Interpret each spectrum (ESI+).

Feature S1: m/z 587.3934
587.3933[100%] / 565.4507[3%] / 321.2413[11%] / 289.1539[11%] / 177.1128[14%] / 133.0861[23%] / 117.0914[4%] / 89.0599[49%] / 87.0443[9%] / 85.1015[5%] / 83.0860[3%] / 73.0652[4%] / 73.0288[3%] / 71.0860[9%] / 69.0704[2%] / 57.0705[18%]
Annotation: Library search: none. Tentative formulas, best first: C35H55O7+, score 0.70. If C35H55O7+: fragment formulas: 321.2413 C20H33O3+, 117.0914 C6H13O2+, 87.0443 C4H7O2+, 85.1015 C6H13+, 83.0860 C6H11+, 73.0652 C4H9O+, 73.0288 C3H5O2+, 71.0860 C5H11+, 69.0704 C5H9+, 57.0705 C4H9+. Observed at 533 s.

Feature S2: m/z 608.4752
311.2948[25%] "C20H39O2+" / 228.2039[4%] / 227.2009[100%] "C14H27O2+" / 199.1694[2%] / 177.1128[2%] / 171.1383[90%] "C10H19O2+" / 133.0862[10%] / 89.0598[19%] / 87.0443[9%] "C4H7O2+" / 85.1015[3%] / 81.0702[2%] / 71.0860[3%] / 59.0496[2%] / 57.0704[9%] "C4H9+" / 55.0549[2%]
Annotation: [M+NH4]+ of C32H62O9; a weak lead is CCCCCCCCCCCC(=O)OCCOCCOCCOCCOCCOCCOC(=O)CCCCCCC or something close to it. Observed at 541 s.
Structure candidates for C32H62O9 [M+NH4]+, most likely first: CCCCCCCCCCCC(=O)OCCOCCOCCOCCOCCOCCOC(=O)CCCCCCC, p=0.64; CCCCCCCCCCCC(=O)OCCOCCOCCOCCOCCOCCOC(=O)C(CC)CCCC, p=0.09; none of these, p=0.27

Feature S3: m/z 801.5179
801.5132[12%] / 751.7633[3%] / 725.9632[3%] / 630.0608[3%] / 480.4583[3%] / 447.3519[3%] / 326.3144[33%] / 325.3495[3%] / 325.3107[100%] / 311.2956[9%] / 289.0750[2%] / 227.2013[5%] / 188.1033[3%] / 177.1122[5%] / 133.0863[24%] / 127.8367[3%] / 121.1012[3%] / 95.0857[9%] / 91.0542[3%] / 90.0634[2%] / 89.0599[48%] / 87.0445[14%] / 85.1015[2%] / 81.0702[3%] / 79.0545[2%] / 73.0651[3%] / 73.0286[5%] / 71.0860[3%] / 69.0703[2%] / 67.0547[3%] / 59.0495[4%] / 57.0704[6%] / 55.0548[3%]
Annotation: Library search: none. No formula scored well. By mass alone: 95.0857 C7H11+, 89.0599 C4H9O2+, 87.0445 C4H7O2+, 57.0704 C4H9+. Observed at 543 s.

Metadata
Instrument: Q Exactive
Method: C18 RP-UHPLC Q Exactive positive
Run type: blank
Study: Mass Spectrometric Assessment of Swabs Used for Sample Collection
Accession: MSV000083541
